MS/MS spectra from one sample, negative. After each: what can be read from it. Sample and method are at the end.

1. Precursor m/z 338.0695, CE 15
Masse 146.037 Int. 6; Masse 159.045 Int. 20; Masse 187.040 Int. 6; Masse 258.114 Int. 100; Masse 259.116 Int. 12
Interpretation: Neutral losses: SO3 to 258.114. Candidate ion formulas, none certain: C15H16NO6S- 0.71. Top candidate: [M-H]- of C15H17NO6S. Under C15H16NO6S-: peaks explained: 258.114 C15H16NO3-, 187.040 C11H7O3-, 159.045 C10H7O2-. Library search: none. Retention 5.1 min.

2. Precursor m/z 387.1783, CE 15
Masse 95.014 Int. 4 "C5H3O2-"; Masse 113.025 Int. 6 "C5H5O3-"; Masse 211.131 Int. 4 "C10H20NaO3-"; Masse 235.100 Int. 5; Masse 275.202 Int. 6; Masse 319.192 Int. 100; Masse 320.194 Int. 28; Masse 345.156 Int. 16; Masse 387.178 Int. 12 "C20H28NaO6- precursor"
Interpretation: Likely formula C19H28O4 ([M-H+HCOONa]-, ion C20H28NaO6-). This ion alone may not settle the call. (p = 0.82). Retention 4.8 min.

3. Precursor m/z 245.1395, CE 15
Masse 111.038 Int. 12; Masse 127.114 Int. 12 "C8H15O-"; Masse 165.053 Int. 18; Masse 165.130 Int. 46 "C11H17O- (CH4O4 lost)"; Masse 183.140 Int. 100 "C11H19O2- (CH2O3 lost)"; Masse 201.149 Int. 47 "C11H21O3- (CO2 lost)"; Masse 202.153 Int. 13; Masse 202.931 Int. 26; Masse 209.117 Int. 91 "C12H17O3- (2 H2O lost)"; Masse 210.120 Int. 39; Masse 219.067 Int. 12; Masse 227.128 Int. 93 "C12H19O4- (H2O lost)"; Masse 228.126 Int. 27; Masse 245.140 Int. 22 "C12H21O5- precursor"
Interpretation: Likely formula C12H22O5 ([M-H]-, ion C12H21O5-). This scan alone may not settle the call. (p = 0.82). Retention 4.7 min.
Candidates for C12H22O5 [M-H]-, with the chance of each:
6-hydroxydodecanedioic acid, O=C(O)CCCCCC(O)CCCCC(=O)O (18%)
2-hydroxydodecanedioic acid, O=C(O)CCCCCCCCCC(O)C(=O)O (6%)
3-hydroxydodecanedioic acid, O=C(O)CCCCCCCCC(O)CC(=O)O (6%)
not listed (70%)

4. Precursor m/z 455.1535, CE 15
Masse 89.025 Int. 8 "C3H5O3-"; Masse 113.024 Int. 11 "C5H5O3-"; Masse 175.025 Int. 9 "C6H7O6-"; Masse 193.033 Int. 8 "C4H10NaO7-"; Masse 193.122 Int. 7; Masse 211.134 Int. 100 "C12H19O3-"; Masse 212.139 Int. 29; Masse 223.066 Int. 6; Masse 283.151 Int. 5 "C13H24NaO5-"; Masse 386.197 Int. 7; Masse 387.160 Int. 7; Masse 387.188 Int. 6; Masse 410.783 Int. 7; Masse 452.796 Int. 9
Interpretation: Likely formula C18H28O9 ([M-H+HCOONa]-, ion C19H28NaO11-). This ion alone may not settle the call. (p = 0.71). Retention 5.1 min.

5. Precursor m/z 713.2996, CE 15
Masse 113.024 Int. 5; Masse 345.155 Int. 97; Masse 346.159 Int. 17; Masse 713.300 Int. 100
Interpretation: Candidate ion formulas, none certain: C29H49N2O18- 0.43. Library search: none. Retention 4.6 min.

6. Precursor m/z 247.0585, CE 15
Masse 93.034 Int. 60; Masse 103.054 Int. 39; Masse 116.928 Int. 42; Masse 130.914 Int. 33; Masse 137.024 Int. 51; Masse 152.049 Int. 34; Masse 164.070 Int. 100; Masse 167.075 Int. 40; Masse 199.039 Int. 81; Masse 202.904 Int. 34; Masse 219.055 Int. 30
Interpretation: Best ion formula, uncertain: C11H12NaO5-. This ion alone may not settle the call. Retention 5.1 min.

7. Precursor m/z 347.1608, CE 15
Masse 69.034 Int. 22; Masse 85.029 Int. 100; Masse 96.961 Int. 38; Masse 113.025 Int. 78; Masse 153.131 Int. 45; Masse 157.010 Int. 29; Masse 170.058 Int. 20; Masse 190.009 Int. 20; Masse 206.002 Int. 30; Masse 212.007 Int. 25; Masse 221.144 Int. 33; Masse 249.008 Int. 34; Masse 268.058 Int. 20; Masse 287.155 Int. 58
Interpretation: No formula scored well. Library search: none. Retention 4.7 min.

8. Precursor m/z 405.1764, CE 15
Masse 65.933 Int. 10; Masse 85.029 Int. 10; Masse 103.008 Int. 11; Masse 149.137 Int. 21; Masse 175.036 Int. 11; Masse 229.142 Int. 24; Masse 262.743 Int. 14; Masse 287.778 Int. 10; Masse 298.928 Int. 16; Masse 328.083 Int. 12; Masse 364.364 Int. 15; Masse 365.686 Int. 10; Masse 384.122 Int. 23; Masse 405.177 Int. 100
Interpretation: Best ion formula, uncertain: C18H29O10-. Much of the strong signal is not assigned to this ion. Retention 5.5 min.

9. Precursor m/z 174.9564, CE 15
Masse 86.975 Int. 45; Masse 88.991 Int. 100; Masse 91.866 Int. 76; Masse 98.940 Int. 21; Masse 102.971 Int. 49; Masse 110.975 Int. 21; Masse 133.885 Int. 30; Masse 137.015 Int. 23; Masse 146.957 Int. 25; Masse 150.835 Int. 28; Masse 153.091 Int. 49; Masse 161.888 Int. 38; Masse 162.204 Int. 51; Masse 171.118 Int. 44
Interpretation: The ion is CH5O6P2-. This scan alone may not settle the call. Much of the strong signal is not assigned to this ion. Retention 5.4 min.

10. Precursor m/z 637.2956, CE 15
Masse 113.024 Int. 5; Masse 127.050 Int. 11; Masse 145.063 Int. 15; Masse 207.151 Int. 9 "C12H19N2O-"; Masse 251.139 Int. 5; Masse 269.151 Int. 66; Masse 270.154 Int. 13; Masse 345.156 Int. 90; Masse 346.158 Int. 19; Masse 637.295 Int. 100 "C29H46N2NaO12- precursor"
Interpretation: Likely formula C29H48N2O12 ([M+Na-2H]-, ion C29H46N2NaO12-). This ion alone may not settle the call. (p = 0.77). Retention 4.6 min.

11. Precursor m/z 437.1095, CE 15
Masse 85.030 Int. 12 "C4H5O2-"; Masse 101.943 Int. 12; Masse 113.024 Int. 15 "C5H5O3-"; Masse 116.070 Int. 24; Masse 121.030 Int. 24 "C7H5O2-"; Masse 123.903 Int. 12; Masse 164.926 Int. 14; Masse 179.072 Int. 100 "C10H11O3-"; Masse 180.065 Int. 14; Masse 219.140 Int. 40; Masse 259.028 Int. 36; Masse 260.038 Int. 13; Masse 261.071 Int. 14; Masse 262.120 Int. 25
Interpretation: Best ion formula, uncertain: C20H21O11-. This scan alone may not settle the call. (p = 0.70). Retention 5.5 min.

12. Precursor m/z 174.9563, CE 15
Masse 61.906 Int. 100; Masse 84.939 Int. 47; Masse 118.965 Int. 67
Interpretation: Best ion formula, uncertain: CH5O6P2-. Much of the strong signal is not assigned to this ion. Retention 5.3 min.

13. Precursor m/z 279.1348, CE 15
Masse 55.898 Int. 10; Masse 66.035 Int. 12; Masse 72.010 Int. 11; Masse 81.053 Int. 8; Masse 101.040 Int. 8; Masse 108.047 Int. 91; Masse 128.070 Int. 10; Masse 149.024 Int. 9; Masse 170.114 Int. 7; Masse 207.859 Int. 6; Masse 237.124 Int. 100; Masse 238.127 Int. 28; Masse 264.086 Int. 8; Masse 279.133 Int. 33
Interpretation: Neutral losses: C2H2O to 237.124. Candidate ion formulas, none certain: C14H19N2O4- 0.68. Top candidate: [M-H]- of C14H20N2O4. Under C14H19N2O4-: peaks explained: 237.124 C12H17N2O3-, 149.024 C8H5O3-, 108.047 C6H6NO-, 101.040 C8H5-, 72.010 C2H2NO2-, 66.035 C4H4N-. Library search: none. Retention 4.8 min.

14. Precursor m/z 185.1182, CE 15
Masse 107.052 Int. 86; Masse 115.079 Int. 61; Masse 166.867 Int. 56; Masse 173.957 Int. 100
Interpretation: Likely formula C10H18O3 ([M-H]-, ion C10H17O3-). Much of the strong signal is not assigned to this ion. Retention 5.1 min.

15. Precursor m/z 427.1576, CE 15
Masse 71.014 Int. 17 "C3H3O2-"; Masse 72.993 Int. 88 "C2HO3-"; Masse 85.030 Int. 19 "C4H5O2-"; Masse 85.067 Int. 14 "C5H9O-"; Masse 99.009 Int. 13 "C4H3O3-"; Masse 112.017 Int. 17; Masse 131.110 Int. 10; Masse 133.015 Int. 34 "C4H5O5-"; Masse 154.996 Int. 75 "C4H4NaO5-"; Masse 197.006 Int. 13 "C6H6NaO6-"; Masse 251.130 Int. 18 "C14H19O4-"; Masse 383.165 Int. 35; Masse 383.177 Int. 26; Masse 427.159 Int. 100 "C18H28NaO10- precursor"
Interpretation: Best ion formula, uncertain: C18H28NaO10-. This ion alone may not settle the call. (p = 0.78). Retention 4.8 min.

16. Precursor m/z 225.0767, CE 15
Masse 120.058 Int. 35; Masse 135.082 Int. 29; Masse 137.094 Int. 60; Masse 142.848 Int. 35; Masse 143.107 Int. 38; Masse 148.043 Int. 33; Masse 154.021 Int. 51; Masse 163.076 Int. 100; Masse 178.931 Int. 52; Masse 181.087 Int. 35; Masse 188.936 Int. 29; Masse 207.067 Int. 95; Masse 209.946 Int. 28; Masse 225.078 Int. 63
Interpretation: Best ion formula, uncertain: C11H13O5-. Much of the strong signal is not assigned to this ion. Retention 5.0 min.

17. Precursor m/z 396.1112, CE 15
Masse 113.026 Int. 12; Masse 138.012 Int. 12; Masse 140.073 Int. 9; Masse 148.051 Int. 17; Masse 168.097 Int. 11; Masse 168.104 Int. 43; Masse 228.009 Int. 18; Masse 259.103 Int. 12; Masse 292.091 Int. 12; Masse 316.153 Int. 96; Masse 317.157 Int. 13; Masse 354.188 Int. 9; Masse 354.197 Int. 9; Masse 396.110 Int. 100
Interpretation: Neutral losses: SO3 to 316.153. No formula scored well. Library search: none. Retention 4.4 min.

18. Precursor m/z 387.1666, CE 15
Masse 101.022 Int. 14; Masse 101.942 Int. 16; Masse 113.025 Int. 51; Masse 168.112 Int. 23; Masse 211.134 Int. 51; Masse 212.141 Int. 17; Masse 213.152 Int. 21 "C12H21O3-"; Masse 214.983 Int. 22 "C5H2F3O6-"; Masse 254.934 Int. 18; Masse 274.085 Int. 30; Masse 296.798 Int. 13; Masse 298.786 Int. 19; Masse 320.156 Int. 13; Masse 387.168 Int. 100 "C16H26F3O7- precursor"
Interpretation: Best ion formula, uncertain: C16H26F3O7-. This ion alone may not settle the call. (p = 0.55). Retention 5.4 min.

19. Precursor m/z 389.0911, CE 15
Masse 139.039 Int. 12 "C7H7O3-"; Masse 163.041 Int. 12 "C9H7O3-"; Masse 165.017 Int. 13; Masse 167.036 Int. 55 "C8H7O4-"; Masse 180.043 Int. 68; Masse 181.045 Int. 21; Masse 219.064 Int. 17; Masse 233.082 Int. 36 "C13H13O4-"; Masse 235.096 Int. 51 "C13H15O4-"; Masse 250.121 Int. 17; Masse 263.129 Int. 38 "C15H19O4-"; Masse 267.138 Int. 18; Masse 307.119 Int. 26 "C16H19O6- (H2O3S lost)"; Masse 389.090 Int. 100 "C16H21O9S- precursor"
Interpretation: Best ion formula, uncertain: C16H21O9S-. (p = 0.75). Retention 5.0 min.

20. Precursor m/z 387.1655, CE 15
Masse 85.030 Int. 10 "C4H5O2-"; Masse 113.025 Int. 10 "C5H5O3-"; Masse 193.035 Int. 7 "C6H9O7-"; Masse 193.124 Int. 4 "C12H17O2-"; Masse 211.134 Int. 100 "C12H19O3-"; Masse 212.136 Int. 10
Interpretation: Likely formula C18H28O9 ([M-H]-, ion C18H27O9-). (p = 0.80). Retention 5.1 min.

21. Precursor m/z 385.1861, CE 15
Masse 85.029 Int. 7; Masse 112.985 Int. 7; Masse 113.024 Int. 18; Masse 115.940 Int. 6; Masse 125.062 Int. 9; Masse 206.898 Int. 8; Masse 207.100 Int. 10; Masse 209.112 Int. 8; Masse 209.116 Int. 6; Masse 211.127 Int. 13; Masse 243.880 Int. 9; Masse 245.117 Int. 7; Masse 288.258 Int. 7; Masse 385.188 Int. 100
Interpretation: No formula scored well. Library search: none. Retention 4.7 min.

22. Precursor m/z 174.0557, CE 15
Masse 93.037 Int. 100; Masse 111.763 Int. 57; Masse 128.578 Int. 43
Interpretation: The ion is C10H8NO2-. This scan alone may not settle the call. Much of the strong signal is not assigned to this ion. Retention 4.5 min.

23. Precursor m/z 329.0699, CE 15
Masse 129.071 Int. 11 "C10H9-"; Masse 135.043 Int. 16; Masse 135.048 Int. 12 "C5H11O2S-"; Masse 148.055 Int. 9; Masse 151.038 Int. 9; Masse 151.044 Int. 14 "C5H11O3S-"; Masse 153.055 Int. 9 "C8H9O3-"; Masse 164.074 Int. 10; Masse 190.099 Int. 6; Masse 205.128 Int. 11; Masse 215.003 Int. 45 "C8H7O5S-"; Masse 239.056 Int. 6 "C11H11O6- (C3H6OS lost)"; Masse 285.185 Int. 11; Masse 329.069 Int. 100 "C14H17O7S- precursor"
Interpretation: Likely formula C14H18O7S ([M-H]-, ion C14H17O7S-). This scan alone may not settle the call. (p = 0.80). Retention 5.0 min.
Candidates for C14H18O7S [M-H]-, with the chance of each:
delta-CEHC sulfate, Cc1cc(OS(=O)(=O)O)cc2c1OC(C)(CCC(=O)O)CC2 (34%)
not listed (66%)

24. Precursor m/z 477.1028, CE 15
Masse 113.024 Int. 18 "C5H5O3-"; Masse 129.020 Int. 12 "C5H5O4-"; Masse 164.009 Int. 10; Masse 174.034 Int. 11; Masse 176.012 Int. 10; Masse 200.049 Int. 10; Masse 219.107 Int. 9; Masse 221.079 Int. 11; Masse 242.058 Int. 31; Masse 257.082 Int. 13 "C15H13O4-"; Masse 301.071 Int. 100 "C16H13O6-"; Masse 301.104 Int. 17; Masse 403.216 Int. 9; Masse 477.103 Int. 46 "C22H21O12- precursor"
Interpretation: Likely formula C22H22O12 ([M-H]-, ion C22H21O12-). (p = 0.84). Retention 5.2 min.
Candidates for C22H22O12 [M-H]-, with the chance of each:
Hesperetin 7-O-glucuronide, COc1ccc(C2CC(=O)c3c(O)cc(OC4OC(C(=O)O)C(O)C(O)C4O)cc3O2)cc1O (19%)
Hesperetin 3'-O-glucuronide, COc1ccc(C2CC(=O)c3c(O)cc(O)cc3O2)cc1OC1OC(C(=O)O)C(O)C(O)C1O (7%)
COc1c(OC2OC(C(=O)O)C(O)C(O)C2O)cc(O)c2c1OC(c1ccc(O)cc1)CC2=O (4%)
Hesperetin 5-glucuronide, COc1ccc(C2CC(=O)c3c(cc(O)cc3OC3OC(C(=O)O)C(O)C(O)C3O)O2)cc1O (3%)
not listed (67%)

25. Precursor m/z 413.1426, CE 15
Masse 113.024 Int. 6 "C5H5O3-"; Masse 345.155 Int. 100; Masse 346.159 Int. 23
Interpretation: Likely formula C16H26O8 ([M-H+HCOONa]-, ion C17H26NaO10-). This ion alone may not settle the call. (p = 0.90). Retention 4.9 min.

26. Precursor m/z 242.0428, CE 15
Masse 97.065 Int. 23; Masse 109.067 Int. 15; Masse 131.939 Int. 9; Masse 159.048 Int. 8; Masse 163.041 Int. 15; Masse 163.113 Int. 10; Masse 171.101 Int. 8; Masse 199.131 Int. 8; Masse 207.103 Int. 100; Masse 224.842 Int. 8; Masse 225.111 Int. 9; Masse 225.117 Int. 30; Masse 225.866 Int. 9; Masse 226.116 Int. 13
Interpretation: Best ion formula, uncertain: C11H9NNaO4-. This ion alone may not settle the call. Much of the strong signal is not assigned to this ion. Retention 4.5 min.

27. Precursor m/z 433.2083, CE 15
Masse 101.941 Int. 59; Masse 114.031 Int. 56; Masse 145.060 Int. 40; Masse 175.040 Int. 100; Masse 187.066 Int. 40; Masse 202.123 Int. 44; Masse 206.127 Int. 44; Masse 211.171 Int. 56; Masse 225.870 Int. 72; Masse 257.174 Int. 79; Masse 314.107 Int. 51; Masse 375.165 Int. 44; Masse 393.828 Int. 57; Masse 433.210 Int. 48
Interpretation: Neutral losses: C6H8O6 to 257.174. No formula scored well. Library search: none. Retention 5.0 min.

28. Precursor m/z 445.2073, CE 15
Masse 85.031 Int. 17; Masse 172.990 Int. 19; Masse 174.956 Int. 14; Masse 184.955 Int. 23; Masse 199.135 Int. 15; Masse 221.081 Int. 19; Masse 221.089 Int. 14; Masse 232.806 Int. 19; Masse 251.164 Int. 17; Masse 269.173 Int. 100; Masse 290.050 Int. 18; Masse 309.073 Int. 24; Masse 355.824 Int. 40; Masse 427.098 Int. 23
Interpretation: Best ion formula, uncertain: C21H33O10-. Much of the strong signal is not assigned to this ion. Retention 4.7 min.

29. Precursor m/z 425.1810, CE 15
Masse 136.053 Int. 5; Masse 149.060 Int. 16 "C9H9O2-"; Masse 150.069 Int. 5; Masse 204.116 Int. 6; Masse 218.129 Int. 8; Masse 219.139 Int. 100 "C14H19O2-"; Masse 220.143 Int. 18; Masse 263.128 Int. 43 "C15H19O4-"; Masse 264.132 Int. 9; Masse 425.181 Int. 28 "C21H29O9- precursor"
Interpretation: Likely formula C21H30O9 ([M-H]-, ion C21H29O9-). (p = 0.79). Retention 5.2 min.
Candidates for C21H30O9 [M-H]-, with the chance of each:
gamma-CEHC Glc, Cc1c(OC2OC(CO)C(O)C(O)C2O)cc2c(c1C)OC(C)(CCC(=O)O)CC2 (44%)
not listed (56%)

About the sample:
Mass spectrometer: Waters SYNAPT G2-S
